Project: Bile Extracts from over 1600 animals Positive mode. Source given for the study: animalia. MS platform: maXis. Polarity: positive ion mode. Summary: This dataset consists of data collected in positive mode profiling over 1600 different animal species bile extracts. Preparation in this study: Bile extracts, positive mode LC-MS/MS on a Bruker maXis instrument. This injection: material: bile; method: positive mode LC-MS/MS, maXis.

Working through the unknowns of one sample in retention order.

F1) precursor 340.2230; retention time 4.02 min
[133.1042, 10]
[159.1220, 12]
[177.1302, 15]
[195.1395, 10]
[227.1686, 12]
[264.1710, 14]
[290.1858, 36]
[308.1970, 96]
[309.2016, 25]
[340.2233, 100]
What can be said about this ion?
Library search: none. Tentative formulas, best first: C17H30N3O4+, score 0.14.

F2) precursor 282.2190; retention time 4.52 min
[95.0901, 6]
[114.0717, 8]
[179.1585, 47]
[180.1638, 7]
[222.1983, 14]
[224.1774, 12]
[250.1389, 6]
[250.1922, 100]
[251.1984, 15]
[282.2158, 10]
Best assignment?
Tentative composition C15H28N3O2+. This scan alone may not settle the call. Estimated probability 0.68.
Annotated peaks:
  222.1983: C13H24N3+ (C2H4O2 lost)
  224.1774: C12H22N3O+ (C3H6O lost)
  250.1922: C14H24N3O+ (CH4O lost)

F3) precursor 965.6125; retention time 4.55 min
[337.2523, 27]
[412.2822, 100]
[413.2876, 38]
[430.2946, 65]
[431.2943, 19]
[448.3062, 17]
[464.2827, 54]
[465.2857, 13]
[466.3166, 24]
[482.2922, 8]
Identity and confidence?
Tentative composition C53H86N2NaO12+. Another ion of the same compound would help confirm this. Estimated probability 0.50.

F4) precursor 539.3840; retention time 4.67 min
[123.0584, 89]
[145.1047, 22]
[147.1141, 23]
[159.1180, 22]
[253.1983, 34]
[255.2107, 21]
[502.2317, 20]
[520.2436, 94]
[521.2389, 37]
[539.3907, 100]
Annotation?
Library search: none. No confident formula. By mass alone: 159.1180 C12H15+.

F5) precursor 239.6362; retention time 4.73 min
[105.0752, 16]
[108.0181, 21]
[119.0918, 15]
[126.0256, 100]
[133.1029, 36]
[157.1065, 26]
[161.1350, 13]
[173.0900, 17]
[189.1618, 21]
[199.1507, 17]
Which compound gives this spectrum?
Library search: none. No confident formula.

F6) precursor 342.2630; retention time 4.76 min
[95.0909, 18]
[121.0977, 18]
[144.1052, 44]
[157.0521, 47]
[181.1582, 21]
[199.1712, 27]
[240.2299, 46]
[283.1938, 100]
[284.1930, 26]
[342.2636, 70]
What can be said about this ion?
Tentative composition C19H36NO4+. Likely class: Fatty Acyls. Estimated probability 0.76.
Annotated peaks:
  157.0521: C7H9O4+ (C12H27N lost)
  181.1582: C12H21O+ (C7H15NO3 lost)
  199.1712: C12H23O2+ (C7H13NO2 lost)
  283.1938: C16H27O4+ (C3H9N lost)
  342.2636: C19H36NO4+ precursor

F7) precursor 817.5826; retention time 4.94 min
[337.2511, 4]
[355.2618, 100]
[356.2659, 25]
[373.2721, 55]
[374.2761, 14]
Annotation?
Ion formula C48H81O10+; adduct and structure open. This scan alone may not settle the call.

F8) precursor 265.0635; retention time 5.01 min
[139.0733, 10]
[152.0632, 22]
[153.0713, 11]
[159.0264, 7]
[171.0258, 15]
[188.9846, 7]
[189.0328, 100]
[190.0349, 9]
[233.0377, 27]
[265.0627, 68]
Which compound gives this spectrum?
[M+H]+ of C13H13O4P; best candidate, uncertain: methyl diphenyl phosphate, COP(=O)(Oc1ccccc1)Oc1ccccc1. Estimated probability 0.66.
Annotated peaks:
  153.0713: C12H9+ (CH5O4P lost)
  189.0328: C7H10O4P+ (C6H4 lost)
  233.0377: C12H10O3P+ (CH4O lost)
  265.0627: C13H14O4P+ precursor
Candidates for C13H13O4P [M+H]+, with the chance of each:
  methyl diphenyl phosphate, COP(=O)(Oc1ccccc1)Oc1ccccc1 (66%)
  other (34%)
